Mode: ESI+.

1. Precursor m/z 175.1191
70.0656 = 100.0% C4H8N+; 72.0820 = 5.6% C4H10N+; 98.9911 = 4.5%; 101.0197 = 8.3%; 103.0179 = 4.3%; 113.0700 = 5.3% C5H9N2O+ (loss of CH6N2O);
114.0540 = 5.9%; 116.0709 = 16.2% C5H10NO2+ (*CCCC(N)C(=O)O); 130.0974 = 26.2% C5H12N3O+ (loss of CH3NO); 158.0934 = 8.7% C6H12N3O2+ (loss of NH3); 175.1189 = 5.9% precursor
What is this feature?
Likely Arginine, NC(N)=NCCCC(N)C(=O)O (C6H14N4O2, [M+H]+). Retention 16 s.
Structure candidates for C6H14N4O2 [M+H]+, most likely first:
  0.81 Arginine, NC(N)=NCCCC(N)C(=O)O
  0.19 none of these

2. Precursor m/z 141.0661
68.0501 = 6.1% C4H6N+ (loss of C2H3NO2); 81.0452 = 100.0% C4H5N2+ (loss of C2H4O2); 82.0497 = 7.6%; 93.0449 = 17.4% C5H5N2+ (loss of CH4O2); 95.0609 = 79.4% C5H7N2+ (loss of CH2O2); 96.0662 = 5.5%;
98.0602 = 4.3% C5H8NO+ (loss of HNCO); 121.0400 = 11.4%; 123.0557 = 20.0% C6H7N2O+ (loss of H2O)
Identity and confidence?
Tentatively imidazole propionate, O=C(O)CCc1c[nH]cn1 (C6H8N2O2, [M+H]+). Retention 17 s.
Structure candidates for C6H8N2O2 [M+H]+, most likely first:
  0.69 imidazole propionate, O=C(O)CCc1c[nH]cn1
  0.31 none of these

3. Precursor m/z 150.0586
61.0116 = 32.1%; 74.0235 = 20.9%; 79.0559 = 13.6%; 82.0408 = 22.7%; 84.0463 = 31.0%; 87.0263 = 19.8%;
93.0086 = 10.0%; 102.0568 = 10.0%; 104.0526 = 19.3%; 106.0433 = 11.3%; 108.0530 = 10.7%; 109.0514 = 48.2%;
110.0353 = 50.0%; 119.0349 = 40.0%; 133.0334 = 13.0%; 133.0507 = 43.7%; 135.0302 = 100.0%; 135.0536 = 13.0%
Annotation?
Ion formula probably C5H12NO2S+. Retention 19 s.

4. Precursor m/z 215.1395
70.0648 = 10.6% C4H8N+; 72.0814 = 100.0% C4H10N+; 84.0812 = 17.8% C5H10N+; 96.0662 = 4.0%; 109.0665 = 4.2% C7H9O+; 125.0903 = 11.2%;
130.0873 = 4.4% C6H12NO2+ (loss of C4H7NO); 154.0266 = 4.2%; 215.1383 = 7.9% precursor
Identity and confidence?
C10H19N2O3+; most likely C10H18N2O3 as [M+H]+. No structure assigned. Class: Carboxylic acids and derivatives. Retention 19 s.

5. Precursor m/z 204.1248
71.0595 = 4.7%; 84.0809 = 5.3% C5H10N+; 85.0289 = 100.0% C4H5O2+; 138.0548 = 4.3% C7H8NO2+ (loss of C2H10O2); 144.1013 = 7.7% C7H14NO2+ (loss of C2H4O2); 158.1288 = 33.7%
Identity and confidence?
Ion formula probably C9H18NO4+. Retention 20 s.

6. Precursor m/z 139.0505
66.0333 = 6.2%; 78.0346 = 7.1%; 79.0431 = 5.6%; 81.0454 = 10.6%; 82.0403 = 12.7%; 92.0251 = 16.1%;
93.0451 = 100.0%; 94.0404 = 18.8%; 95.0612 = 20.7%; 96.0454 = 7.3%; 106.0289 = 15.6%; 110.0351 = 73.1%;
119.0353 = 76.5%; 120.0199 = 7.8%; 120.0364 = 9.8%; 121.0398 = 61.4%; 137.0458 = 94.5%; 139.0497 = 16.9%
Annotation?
Likely Urocanic acid, O=C(O)C=Cc1cnc[nH]1 (C6H6N2O2, [M+H]+). Retention 21 s.

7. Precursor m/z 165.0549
77.0393 = 26.5% C6H5+ (loss of C3H4O3); 91.0546 = 39.3% C7H7+ (loss of C2H2O3); 95.0493 = 100.0% C6H7O+ (loss of C3H2O2); 96.0528 = 13.9%; 103.0541 = 11.4% C8H7+ (loss of CH2O3); 105.0441 = 11.2%;
110.0354 = 20.8%; 119.0487 = 41.1% C8H7O+ (loss of CH2O2); 120.0564 = 6.1%; 121.0534 = 4.7%; 123.0445 = 43.0% C7H7O2+ (loss of C2H2O); 123.0676 = 5.0%;
124.0518 = 7.9%; 135.0308 = 15.9%; 148.0403 = 11.7%; 149.0463 = 71.8%; 150.0516 = 11.5%; 153.0405 = 12.5%
Best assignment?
Ion formula probably C9H9O3+. Retention 24 s.

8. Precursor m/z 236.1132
84.0445 = 33.6% C4H6NO+; 96.0443 = 31.6% C5H6NO+; 110.0716 = 33.3%; 126.0549 = 43.0% C6H8NO2+; 136.0764 = 75.6% C8H10NO+; 138.0544 = 34.0% C7H8NO2+ (loss of C2H10O4);
144.0662 = 38.5% C6H10NO3+ (loss of C3H8O3); 146.0599 = 41.7% C9H8NO+ (loss of H10O5); 147.0659 = 26.0% C6H11O4+ (loss of C3H7NO2); 165.0642 = 77.2%; 166.0732 = 23.8% C5H12NO5+ (loss of C4H6O); 168.0888 = 24.9% C5H14NO5+ (loss of C4H4O);
177.0656 = 100.0%; 178.0717 = 81.1% C6H12NO5+ (loss of C3H6O); 179.0796 = 42.5%; 193.0600 = 39.4%; 194.0663 = 40.7% C6H12NO6+ (loss of C3H6); 220.0814 = 40.2% C8H14NO6+ (loss of CH4)
What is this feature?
[M+H]+ of C9H17NO6; a weak lead is Methyl 2-acetamido-2-deoxy-glucopyranoside, COC1OC(CO)C(O)C(O)C1NC(C)=O or something close to it. Class: Organooxygen compounds. A better scan would help confirm this. Retention 25 s.
Structure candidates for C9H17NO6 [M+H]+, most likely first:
  0.48 Methyl 2-acetamido-2-deoxy-glucopyranoside, COC1OC(CO)C(O)C(O)C1NC(C)=O
  0.10 COC1C(O)C(CO)OC(O)C1NC(C)=O
  0.42 none of these

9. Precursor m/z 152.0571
80.0505 = 6.1%; 82.0413 = 5.1% C3H4N3+ (loss of C2H2N2O); 92.0495 = 24.0%; 94.0421 = 6.7% C4H4N3+ (loss of CH2N2O); 108.0442 = 27.5%; 109.0503 = 4.7%;
110.0350 = 54.4% C4H4N3O+ (loss of CH2N2); 110.0602 = 8.3%; 126.0546 = 4.0%; 134.0462 = 6.5% C5H4N5+ (loss of H2O); 135.0307 = 100.0% C5H3N4O+ (loss of NH3); 136.0388 = 47.2%;
152.0571 = 21.2% precursor
Identity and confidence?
Ion formula C5H6N5O+; adduct and structure open. A better scan would help confirm this. Retention 26 s.

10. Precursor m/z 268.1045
119.0359 = 4.1%; 136.0622 = 100.0% C5H6N5+; 137.0462 = 38.7% C5H5N4O+; 152.0571 = 19.9% C5H6N5O+
What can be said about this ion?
Tentatively Adenosine, Nc1ncnc2c1ncn2C1OC(CO)C(O)C1O (C10H13N5O4, [M+H]+). Class: Purine nucleosides. Retention 27 s.
Structure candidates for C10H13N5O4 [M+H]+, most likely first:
  0.65 Adenosine, Nc1ncnc2c1ncn2C1OC(CO)C(O)C1O
  0.03 2'-Deoxyguanosine, N=c1nc(O)c2ncn(C3CC(O)C(CO)O3)c2[nH]1
  0.32 none of these

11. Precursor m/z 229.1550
70.0658 = 14.6% C4H8N+; 84.0814 = 13.4% C5H10N+; 96.0811 = 5.3% C6H10N+; 114.0556 = 7.3% C5H8NO2+; 114.0914 = 5.9% C6H12NO+; 124.0770 = 6.8% C7H10NO+;
142.0866 = 100.0% C7H12NO2+ (loss of C4H9NO); 143.0908 = 4.8%; 170.0817 = 4.5% C8H12NO3+ (loss of C3H9N); 229.1549 = 86.2% precursor
What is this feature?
Tentatively Tmap, CC(C(=O)N1CCCC1C(=O)[O-])[N+](C)(C)C (C11H21N2O3, [M]+). Retention 29 s.
Structure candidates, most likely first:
  0.67 Tmap, CC(C(=O)N1CCCC1C(=O)[O-])[N+](C)(C)C as [M]+
  0.03 C[N+](C)(C)CCC(=O)N1CCCC1C(=O)O as [M]+ (in silico)
  0.30 none of these

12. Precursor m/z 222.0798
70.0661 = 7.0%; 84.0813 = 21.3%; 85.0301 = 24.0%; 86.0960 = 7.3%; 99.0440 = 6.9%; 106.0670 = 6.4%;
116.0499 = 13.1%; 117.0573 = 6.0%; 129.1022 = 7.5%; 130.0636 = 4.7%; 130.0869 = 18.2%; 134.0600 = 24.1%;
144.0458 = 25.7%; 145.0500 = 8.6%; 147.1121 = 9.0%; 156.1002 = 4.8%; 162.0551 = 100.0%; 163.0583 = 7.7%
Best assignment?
Ion formula probably C8H16NO4S+. A better scan would help confirm this. Retention 31 s.

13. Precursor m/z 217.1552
70.0655 = 7.5% C4H8N+; 72.0809 = 100.0% C4H10N+; 79.0554 = 8.8% C6H7+; 84.0813 = 48.4% C5H10N+; 85.0846 = 5.9%; 99.0441 = 8.6% C5H7O2+;
100.0745 = 11.1% C5H10NO+; 116.0694 = 10.3% C5H10NO2+; 120.0818 = 6.5% C8H10N+ (loss of C2H11NO3); 123.0805 = 6.6% C8H11O+ (loss of C2H10N2O2); 125.0716 = 14.0%; 126.0913 = 7.0% C7H12NO+ (loss of C3H9NO2);
128.0711 = 6.4% C6H10NO2+ (loss of C4H11NO); 130.0639 = 13.0%; 130.0879 = 6.5% C6H12NO2+ (loss of C4H9NO); 144.1023 = 19.6% C7H14NO2+ (loss of C3H7NO); 152.9866 = 6.3%; 156.0667 = 14.0%
Which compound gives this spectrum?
C10H21N2O3+; most likely C10H20N2O3 as [M+H]+. No structure assigned. Class: Carboxylic acids and derivatives. Retention 32 s.

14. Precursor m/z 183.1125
83.0490 = 5.7% C5H7O+; 84.0818 = 9.0% C5H10N+ (loss of C4H5NO2); 91.0549 = 9.6% C7H7+ (loss of C2H8N2O2); 96.0448 = 87.0% C5H6NO+ (loss of C4H9NO); 97.0486 = 7.2%; 97.9705 = 6.1%;
100.0757 = 17.5% C5H10NO+ (loss of C4H5NO); 111.0391 = 5.5%; 119.0484 = 8.2% C8H7O+ (loss of CH8N2O); 123.0805 = 22.0% C8H11O+ (loss of CH4N2O); 124.0758 = 100.0% C7H10NO+ (loss of C2H5NO); 125.0780 = 10.0%;
126.0776 = 5.9%; 136.0751 = 5.7% C8H10NO+ (loss of CH5NO); 137.0474 = 8.6%; 148.0420 = 10.0%; 154.0741 = 13.6%; 155.0575 = 5.6%
Which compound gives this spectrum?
Ion formula probably C9H15N2O2+. Another ion of the same compound would help confirm this. Retention 36 s.

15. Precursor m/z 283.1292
74.0607 = 32.6% C3H8NO+; 84.0446 = 10.7% C4H6NO+; 84.0806 = 11.1% C5H10N+; 110.0353 = 12.5%; 119.0493 = 15.0% C8H7O+; 120.0805 = 96.2% C8H10N+;
121.0853 = 10.0%; 123.0436 = 21.0% C7H7O2+; 130.0859 = 10.4% C6H12NO2+; 136.0147 = 16.6%; 136.0761 = 100.0% C8H10NO+; 137.0462 = 12.6% C4H9O5+;
147.0450 = 19.8% C9H7O2+; 151.0618 = 70.8% C5H11O5+; 153.0421 = 28.8%; 162.0539 = 10.3%; 165.0549 = 63.9% C9H9O3+; 182.0810 = 22.5% C9H12NO3+
Best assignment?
C13H19N2O5+; most likely C13H18N2O5 as [M+H]+. No structure assigned. Class: Carboxylic acids and derivatives. Retention 37 s.
Structure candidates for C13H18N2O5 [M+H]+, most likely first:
  0.47 Thr-Tyr, CC(O)C(N)C(=O)NC(Cc1ccc(O)cc1)C(=O)O
  0.03 CC(OC(=O)C(N)Cc1ccc(O)cc1)C(N)C(=O)O
  0.50 none of these

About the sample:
Organism or sample type: Mus musculus
Mass spectrometer: maXis
Preparation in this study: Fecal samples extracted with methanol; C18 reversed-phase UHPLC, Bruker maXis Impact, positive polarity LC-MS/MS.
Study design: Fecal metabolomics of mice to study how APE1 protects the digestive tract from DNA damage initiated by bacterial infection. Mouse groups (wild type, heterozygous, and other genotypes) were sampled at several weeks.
Material: feces
Method: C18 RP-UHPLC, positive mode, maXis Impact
Extract: methanol
Title: SEED Mouse Fecal
Repository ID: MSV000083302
